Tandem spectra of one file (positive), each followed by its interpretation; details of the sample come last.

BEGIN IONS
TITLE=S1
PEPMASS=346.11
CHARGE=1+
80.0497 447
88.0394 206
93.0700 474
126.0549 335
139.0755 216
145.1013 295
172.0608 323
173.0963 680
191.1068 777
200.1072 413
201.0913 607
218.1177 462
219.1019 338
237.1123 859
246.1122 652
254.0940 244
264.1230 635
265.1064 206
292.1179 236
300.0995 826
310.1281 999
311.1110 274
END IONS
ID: Likely calcium adduct ion: CaC14H25NO4Cl+. (p = 0.52). Retention 225 s.

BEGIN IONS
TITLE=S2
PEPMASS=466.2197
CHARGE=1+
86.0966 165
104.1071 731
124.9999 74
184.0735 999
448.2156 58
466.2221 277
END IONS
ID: Low-mass fragments fit 104.1071 C5H14NO+, 86.0966 C5H12N+. Possible markers: 104.1071 (choline). Retention 238 s.

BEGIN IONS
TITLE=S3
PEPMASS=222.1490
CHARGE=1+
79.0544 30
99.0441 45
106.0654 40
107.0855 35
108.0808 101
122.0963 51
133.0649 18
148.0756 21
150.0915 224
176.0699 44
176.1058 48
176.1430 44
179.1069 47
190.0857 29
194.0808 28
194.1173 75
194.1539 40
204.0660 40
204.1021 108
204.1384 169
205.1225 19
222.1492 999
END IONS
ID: Low-mass fragments fit 150.0915 C9H12NO+, 122.0963 C8H12N+, 108.0808 C7H10N+, 107.0855 C8H11+, 106.0654 C7H8N+, 99.0441 C5H7O2+, 79.0544 C6H7+. Retention 215 s.

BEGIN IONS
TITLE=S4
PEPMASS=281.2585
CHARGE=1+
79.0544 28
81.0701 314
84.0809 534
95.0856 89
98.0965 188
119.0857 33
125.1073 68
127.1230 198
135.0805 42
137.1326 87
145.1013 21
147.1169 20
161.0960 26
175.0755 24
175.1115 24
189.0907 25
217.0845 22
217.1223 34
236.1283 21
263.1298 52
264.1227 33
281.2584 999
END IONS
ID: Low-mass fragments fit 137.1326 C10H17+, 127.1230 C7H15N2+, 125.1073 C7H13N2+, 98.0965 C6H12N+, 95.0856 C7H11+, 84.0809 C5H10N+, 81.0701 C6H9+, 79.0544 C6H7+. Possible markers: 84.0809 (lysine or pipecolate immonium). Retention 235 s.

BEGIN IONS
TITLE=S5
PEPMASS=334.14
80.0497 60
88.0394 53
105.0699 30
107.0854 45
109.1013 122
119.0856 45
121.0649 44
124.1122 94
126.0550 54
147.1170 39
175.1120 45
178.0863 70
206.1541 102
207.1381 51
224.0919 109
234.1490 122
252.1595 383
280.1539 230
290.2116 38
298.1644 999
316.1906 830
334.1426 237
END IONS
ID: Low-mass fragments fit 126.0550 C6H8NO2+, 124.1122 C8H14N+, 109.1013 C8H13+, 88.0394 C3H6NO2+, 80.0497 C5H6N+. Retention 240 s.

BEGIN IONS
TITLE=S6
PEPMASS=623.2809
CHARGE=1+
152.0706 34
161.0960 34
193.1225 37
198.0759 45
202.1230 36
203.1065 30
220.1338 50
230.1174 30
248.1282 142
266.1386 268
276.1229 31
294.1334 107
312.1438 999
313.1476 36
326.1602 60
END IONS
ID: The ion at 312.1438 would be the monomer if this is a proton-bound dimer. Retention 205 s.

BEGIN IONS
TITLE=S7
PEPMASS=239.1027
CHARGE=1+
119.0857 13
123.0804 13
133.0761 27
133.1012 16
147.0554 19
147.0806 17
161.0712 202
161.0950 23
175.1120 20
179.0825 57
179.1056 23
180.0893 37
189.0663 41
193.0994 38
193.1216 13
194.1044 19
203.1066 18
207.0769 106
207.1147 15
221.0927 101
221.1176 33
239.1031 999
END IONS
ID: Low-mass fragments fit 133.0761 C8H9N2+, 123.0804 C8H11O+, 119.0857 C9H11+. Retention 252 s.

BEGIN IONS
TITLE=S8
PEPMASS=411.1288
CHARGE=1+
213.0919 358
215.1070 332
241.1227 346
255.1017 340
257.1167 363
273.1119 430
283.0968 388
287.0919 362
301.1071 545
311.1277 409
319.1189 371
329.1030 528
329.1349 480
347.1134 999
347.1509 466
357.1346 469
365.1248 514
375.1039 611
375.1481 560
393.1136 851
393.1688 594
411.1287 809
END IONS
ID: No annotation. Retention 228 s.

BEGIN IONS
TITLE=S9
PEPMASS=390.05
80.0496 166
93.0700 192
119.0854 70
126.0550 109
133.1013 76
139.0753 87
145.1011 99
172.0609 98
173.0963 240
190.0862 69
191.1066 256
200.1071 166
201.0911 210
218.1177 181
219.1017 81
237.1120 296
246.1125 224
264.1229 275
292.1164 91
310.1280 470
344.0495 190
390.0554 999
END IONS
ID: Low-mass fragments fit 172.0609 C7H10NO4+, 126.0550 C6H8NO2+, 119.0854 C9H11+, 93.0700 C7H9+, 80.0496 C5H6N+. Retention 238 s.

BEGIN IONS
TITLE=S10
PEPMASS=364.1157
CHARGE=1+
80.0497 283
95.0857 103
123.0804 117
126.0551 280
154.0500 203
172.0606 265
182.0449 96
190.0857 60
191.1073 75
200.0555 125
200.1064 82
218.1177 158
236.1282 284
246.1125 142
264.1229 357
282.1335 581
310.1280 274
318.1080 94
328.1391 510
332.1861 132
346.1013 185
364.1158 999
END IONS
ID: Low-mass fragments fit 172.0606 C7H10NO4+, 154.0500 C7H8NO3+, 126.0551 C6H8NO2+, 123.0804 C8H11O+, 95.0857 C7H11+, 80.0497 C5H6N+. Retention 206 s.

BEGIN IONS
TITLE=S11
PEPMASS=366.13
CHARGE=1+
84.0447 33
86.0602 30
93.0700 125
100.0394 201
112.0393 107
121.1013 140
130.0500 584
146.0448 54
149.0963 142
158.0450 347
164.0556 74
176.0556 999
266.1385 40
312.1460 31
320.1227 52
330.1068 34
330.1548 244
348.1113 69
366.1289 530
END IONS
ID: Low-mass fragments fit 158.0450 C6H8NO4+, 149.0963 C10H13O+, 146.0448 C5H8NO4+, 130.0500 C5H8NO3+, 121.1013 C9H13+, 112.0393 C5H6NO2+, 100.0394 C4H6NO2+, 93.0700 C7H9+. Retention 242 s.

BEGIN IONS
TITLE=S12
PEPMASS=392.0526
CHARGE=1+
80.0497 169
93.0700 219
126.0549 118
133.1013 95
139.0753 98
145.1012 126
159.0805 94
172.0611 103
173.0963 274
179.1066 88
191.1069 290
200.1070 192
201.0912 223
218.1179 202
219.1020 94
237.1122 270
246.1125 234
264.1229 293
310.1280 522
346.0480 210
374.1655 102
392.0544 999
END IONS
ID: Low-mass fragments fit 126.0549 C6H8NO2+, 93.0700 C7H9+, 80.0497 C5H6N+. Retention 238 s.

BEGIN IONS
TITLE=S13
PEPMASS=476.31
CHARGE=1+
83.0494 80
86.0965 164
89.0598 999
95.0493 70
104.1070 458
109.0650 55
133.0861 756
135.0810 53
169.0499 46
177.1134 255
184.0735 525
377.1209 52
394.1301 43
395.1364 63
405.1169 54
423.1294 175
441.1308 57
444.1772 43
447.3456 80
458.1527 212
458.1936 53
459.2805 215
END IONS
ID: Low-mass fragments fit 135.0810 C9H11O+, 109.0650 C7H9O+, 104.1070 C5H14NO+, 95.0493 C6H7O+, 89.0598 C4H9O2+, 86.0965 C5H12N+, 83.0494 C5H7O+. Possible markers: 104.1070 (choline), 89.0598 (polyethylene glycol unit). Retention 243 s.

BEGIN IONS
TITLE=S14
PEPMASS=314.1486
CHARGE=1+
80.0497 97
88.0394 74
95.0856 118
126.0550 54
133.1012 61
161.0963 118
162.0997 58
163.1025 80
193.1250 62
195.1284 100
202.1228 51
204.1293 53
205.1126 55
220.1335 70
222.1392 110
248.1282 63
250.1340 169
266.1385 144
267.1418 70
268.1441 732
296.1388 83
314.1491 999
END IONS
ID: Low-mass fragments fit 126.0550 C6H8NO2+, 95.0856 C7H11+, 88.0394 C3H6NO2+, 80.0497 C5H6N+. Retention 199 s.

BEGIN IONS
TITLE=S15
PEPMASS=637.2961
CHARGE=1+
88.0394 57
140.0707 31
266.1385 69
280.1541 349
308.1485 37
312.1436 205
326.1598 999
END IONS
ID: Low-mass fragments fit 88.0394 C3H6NO2+. Retention 201 s.

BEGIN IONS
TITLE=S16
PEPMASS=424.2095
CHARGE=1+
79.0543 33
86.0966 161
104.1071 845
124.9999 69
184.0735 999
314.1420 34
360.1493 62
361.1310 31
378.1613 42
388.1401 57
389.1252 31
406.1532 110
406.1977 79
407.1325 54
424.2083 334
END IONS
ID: Low-mass fragments fit 104.1071 C5H14NO+, 86.0966 C5H12N+. Possible markers: 104.1071 (choline). Retention 240 s.

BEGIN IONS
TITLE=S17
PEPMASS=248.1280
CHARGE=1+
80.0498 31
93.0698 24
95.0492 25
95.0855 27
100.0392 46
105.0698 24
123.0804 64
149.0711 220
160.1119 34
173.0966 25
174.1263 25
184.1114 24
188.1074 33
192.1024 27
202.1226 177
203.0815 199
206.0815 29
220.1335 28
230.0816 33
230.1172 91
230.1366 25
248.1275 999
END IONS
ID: Low-mass fragments fit 160.1119 C11H14N+, 123.0804 C8H11O+, 105.0698 C8H9+, 100.0392 C4H6NO2+, 95.0855 C7H11+, 95.0492 C6H7O+, 93.0698 C7H9+, 80.0498 C5H6N+. Retention 207 s.

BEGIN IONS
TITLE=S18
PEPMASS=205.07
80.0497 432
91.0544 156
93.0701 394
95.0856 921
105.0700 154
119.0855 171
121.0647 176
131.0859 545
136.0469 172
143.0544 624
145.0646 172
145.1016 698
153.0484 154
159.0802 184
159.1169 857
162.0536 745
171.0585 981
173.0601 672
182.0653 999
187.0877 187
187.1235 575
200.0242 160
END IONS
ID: Low-mass fragments fit 131.0859 C10H11+, 121.0647 C8H9O+, 119.0855 C9H11+, 105.0700 C8H9+, 93.0701 C7H9+, 91.0544 C7H7+, 80.0497 C5H6N+. Possible markers: 91.0544 (benzyl or tropylium). Retention 200 s.

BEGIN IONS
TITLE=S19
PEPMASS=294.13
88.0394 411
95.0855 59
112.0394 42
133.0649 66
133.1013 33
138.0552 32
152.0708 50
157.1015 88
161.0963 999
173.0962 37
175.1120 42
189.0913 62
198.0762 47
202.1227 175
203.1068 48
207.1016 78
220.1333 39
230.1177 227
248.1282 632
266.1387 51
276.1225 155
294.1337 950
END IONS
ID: Low-mass fragments fit 157.1015 C12H13+, 152.0708 C8H10NO2+, 95.0855 C7H11+, 88.0394 C3H6NO2+. Retention 200 s.

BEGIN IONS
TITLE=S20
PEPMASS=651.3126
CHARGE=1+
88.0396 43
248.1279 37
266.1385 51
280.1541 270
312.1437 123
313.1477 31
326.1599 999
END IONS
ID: The ion at 326.1599 would be the monomer if this is a proton-bound dimer. Retention 207 s.

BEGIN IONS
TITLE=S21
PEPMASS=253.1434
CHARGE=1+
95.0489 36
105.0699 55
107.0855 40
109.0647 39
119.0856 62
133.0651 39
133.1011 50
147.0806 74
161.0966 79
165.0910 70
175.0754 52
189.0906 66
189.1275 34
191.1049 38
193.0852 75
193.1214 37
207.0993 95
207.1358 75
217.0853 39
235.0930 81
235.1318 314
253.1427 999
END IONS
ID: Low-mass fragments fit 119.0856 C9H11+, 109.0647 C7H9O+, 107.0855 C8H11+, 105.0699 C8H9+, 95.0489 C6H7O+. Retention 232 s.

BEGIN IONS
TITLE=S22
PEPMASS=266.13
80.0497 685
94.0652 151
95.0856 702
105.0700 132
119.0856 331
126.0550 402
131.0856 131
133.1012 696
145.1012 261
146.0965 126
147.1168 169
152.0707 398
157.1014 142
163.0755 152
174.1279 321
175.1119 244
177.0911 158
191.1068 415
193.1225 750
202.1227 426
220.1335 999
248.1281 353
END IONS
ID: Low-mass fragments fit 174.1279 C12H16N+, 157.1014 C12H13+, 147.1168 C11H15+, 146.0965 C10H12N+, 131.0856 C10H11+, 119.0856 C9H11+, 105.0700 C8H9+, 95.0856 C7H11+, 94.0652 C6H8N+, 80.0497 C5H6N+. Retention 201 s.

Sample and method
Source given for the study: environmental samples
Acquired on: Q Exactive
Material: seawater dissolved organic matter
Method: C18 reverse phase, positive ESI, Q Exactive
Latitude and longitude as deposited: 34.85 N, 121.44 W
Extract: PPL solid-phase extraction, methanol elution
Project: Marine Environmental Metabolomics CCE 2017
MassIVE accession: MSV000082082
